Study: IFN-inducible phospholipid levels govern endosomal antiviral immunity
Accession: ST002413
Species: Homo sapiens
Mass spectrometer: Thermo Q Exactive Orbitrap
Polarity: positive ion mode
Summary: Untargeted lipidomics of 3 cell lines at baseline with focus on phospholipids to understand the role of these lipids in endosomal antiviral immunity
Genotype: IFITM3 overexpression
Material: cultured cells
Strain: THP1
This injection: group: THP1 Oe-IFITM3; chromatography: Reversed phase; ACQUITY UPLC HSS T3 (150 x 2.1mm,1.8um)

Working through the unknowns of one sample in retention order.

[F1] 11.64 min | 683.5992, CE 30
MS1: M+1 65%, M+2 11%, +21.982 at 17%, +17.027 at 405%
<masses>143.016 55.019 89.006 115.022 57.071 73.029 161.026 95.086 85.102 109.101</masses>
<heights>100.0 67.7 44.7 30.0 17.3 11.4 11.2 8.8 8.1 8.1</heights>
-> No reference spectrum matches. Formula: undetermined. By mass alone: 109.101 C8H13+, 95.086 C7H11+, 85.102 C6H13+, 73.029 C3H5O2+.

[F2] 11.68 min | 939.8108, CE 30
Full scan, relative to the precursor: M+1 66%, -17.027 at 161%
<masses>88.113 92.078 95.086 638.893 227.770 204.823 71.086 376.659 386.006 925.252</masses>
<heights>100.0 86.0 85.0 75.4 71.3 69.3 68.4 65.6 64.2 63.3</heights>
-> Tentative composition C59H107N2O6+. Another ion of the same compound would help confirm this. Much of the strong signal is not assigned to this ion.

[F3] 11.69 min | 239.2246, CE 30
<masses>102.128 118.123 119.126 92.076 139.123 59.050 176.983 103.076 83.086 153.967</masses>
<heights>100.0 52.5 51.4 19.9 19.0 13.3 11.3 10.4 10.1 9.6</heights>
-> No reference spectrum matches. Formula: undetermined. By mass alone: 102.128 C6H16N+.

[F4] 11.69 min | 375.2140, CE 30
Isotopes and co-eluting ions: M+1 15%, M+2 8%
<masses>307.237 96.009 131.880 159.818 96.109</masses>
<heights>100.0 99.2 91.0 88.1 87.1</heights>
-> The ion is C17H36KO6+. Another ion of the same compound would help confirm this. Much of the strong signal is not assigned to this ion.

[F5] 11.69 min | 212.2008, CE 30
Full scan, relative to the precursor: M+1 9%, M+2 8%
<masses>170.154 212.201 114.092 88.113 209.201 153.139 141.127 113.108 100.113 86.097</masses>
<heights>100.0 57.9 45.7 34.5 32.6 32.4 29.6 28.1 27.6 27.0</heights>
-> C13H26NO+; most likely C13H25NO as [M+H]+. No structure assigned.

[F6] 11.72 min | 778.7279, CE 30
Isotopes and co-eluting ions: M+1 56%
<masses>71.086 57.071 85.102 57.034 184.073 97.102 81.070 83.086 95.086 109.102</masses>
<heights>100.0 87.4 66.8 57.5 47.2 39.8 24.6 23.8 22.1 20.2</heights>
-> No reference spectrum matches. Formula: undetermined. By mass alone: 109.102 C8H13+, 97.102 C7H13+, 95.086 C7H11+, 85.102 C6H13+, 83.086 C6H11+, 81.070 C6H9+, 71.086 C5H11+.

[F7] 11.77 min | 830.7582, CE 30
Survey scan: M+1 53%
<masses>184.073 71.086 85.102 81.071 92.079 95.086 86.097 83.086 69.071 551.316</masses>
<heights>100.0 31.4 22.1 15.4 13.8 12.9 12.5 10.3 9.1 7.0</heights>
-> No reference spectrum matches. Formula: undetermined. By mass alone: 95.086 C7H11+, 86.097 C5H12N+, 85.102 C6H13+, 83.086 C6H11+, 81.071 C6H9+, 71.086 C5H11+, 69.071 C5H9+.

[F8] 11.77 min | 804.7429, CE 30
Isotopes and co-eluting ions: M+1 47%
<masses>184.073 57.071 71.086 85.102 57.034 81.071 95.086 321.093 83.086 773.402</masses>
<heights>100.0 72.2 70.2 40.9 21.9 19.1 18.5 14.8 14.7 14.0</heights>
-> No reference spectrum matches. Formula: undetermined. By mass alone: 95.086 C7H11+, 85.102 C6H13+, 83.086 C6H11+, 81.071 C6H9+, 71.086 C5H11+.

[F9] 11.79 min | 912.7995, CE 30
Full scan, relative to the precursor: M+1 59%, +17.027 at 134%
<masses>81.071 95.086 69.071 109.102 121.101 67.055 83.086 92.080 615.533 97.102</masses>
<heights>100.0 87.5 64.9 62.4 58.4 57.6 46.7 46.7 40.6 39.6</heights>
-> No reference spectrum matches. Formula: undetermined. By mass alone: 121.101 C9H13+, 109.102 C8H13+, 97.102 C7H13+, 95.086 C7H11+, 83.086 C6H11+, 81.071 C6H9+, 69.071 C5H9+.

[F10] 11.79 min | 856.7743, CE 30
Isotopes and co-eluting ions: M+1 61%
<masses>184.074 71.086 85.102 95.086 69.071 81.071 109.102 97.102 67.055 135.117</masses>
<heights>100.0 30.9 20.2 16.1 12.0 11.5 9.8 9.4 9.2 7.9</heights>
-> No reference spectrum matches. Formula: undetermined. By mass alone: 135.117 C10H15+, 109.102 C8H13+, 97.102 C7H13+, 95.086 C7H11+, 85.102 C6H13+, 81.071 C6H9+, 71.086 C5H11+.

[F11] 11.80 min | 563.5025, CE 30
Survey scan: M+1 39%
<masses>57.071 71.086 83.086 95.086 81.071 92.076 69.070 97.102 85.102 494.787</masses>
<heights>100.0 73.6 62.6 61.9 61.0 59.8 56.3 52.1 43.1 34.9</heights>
<ion>"C4H9+" "C5H11+" "C6H11+" "C7H11+" "C6H9+" "" "C5H9+" "C7H13+" "C6H13+" ""</ion>
-> C36H67O4+; most likely C36H68O5 as [M+H-H2O]+. No structure assigned.

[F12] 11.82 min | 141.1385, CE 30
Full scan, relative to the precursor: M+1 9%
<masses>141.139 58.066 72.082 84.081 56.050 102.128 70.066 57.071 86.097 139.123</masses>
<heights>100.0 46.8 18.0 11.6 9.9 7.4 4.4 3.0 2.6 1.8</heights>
<ion>"C8H17N2+ precursor" "C3H8N+ (loss of C5H9N)" "C4H10N+ (loss of C4H7N)" "C5H10N+ (loss of C3H7N)" "C3H6N+ (loss of C5H11N)" "C6H16N+ (loss of C2HN)" "C4H8N+ (loss of C4H9N)" "C4H9+ (loss of C4H8N2)" "C5H12N+ (loss of C3H5N)" ""</ion>
-> C8H17N2+; most likely C8H16N2 as [M+H]+. No structure assigned.

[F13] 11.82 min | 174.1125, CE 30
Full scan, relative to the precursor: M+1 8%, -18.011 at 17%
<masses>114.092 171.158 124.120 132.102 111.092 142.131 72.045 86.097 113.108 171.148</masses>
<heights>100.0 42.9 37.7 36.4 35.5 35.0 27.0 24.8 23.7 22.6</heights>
<ion>"C6H12NO+ (loss of C2H4O2)" "" "" "C6H14NO2+ (loss of C2H2O)" "" "" "C3H6NO+" "C5H12N+ (loss of C3H4O3)" "" ""</ion>
-> C8H16NO3+; most likely C8H15NO3 as [M+H]+. No structure assigned.

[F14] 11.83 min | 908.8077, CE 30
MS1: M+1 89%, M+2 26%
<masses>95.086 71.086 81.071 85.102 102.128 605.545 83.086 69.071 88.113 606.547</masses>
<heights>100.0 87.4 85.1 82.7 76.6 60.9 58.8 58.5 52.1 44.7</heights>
<ion>"C7H11+" "C5H11+" "C6H9+" "C6H13+" "C6H16N+" "" "C6H11+" "C5H9+" "C5H14N+" "C38H72NO4+"</ion>
-> Tentative composition C59H106NO5+. Another ion of the same compound would help confirm this.

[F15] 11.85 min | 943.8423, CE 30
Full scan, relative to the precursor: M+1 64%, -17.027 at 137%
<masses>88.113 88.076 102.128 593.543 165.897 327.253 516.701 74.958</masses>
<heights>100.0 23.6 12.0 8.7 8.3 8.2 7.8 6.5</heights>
<ion>"C5H14N+" "C4H10NO+" "C6H16N+" "" "" "" "" ""</ion>
-> Tentative composition C59H111N2O6+. Another ion of the same compound would help confirm this.
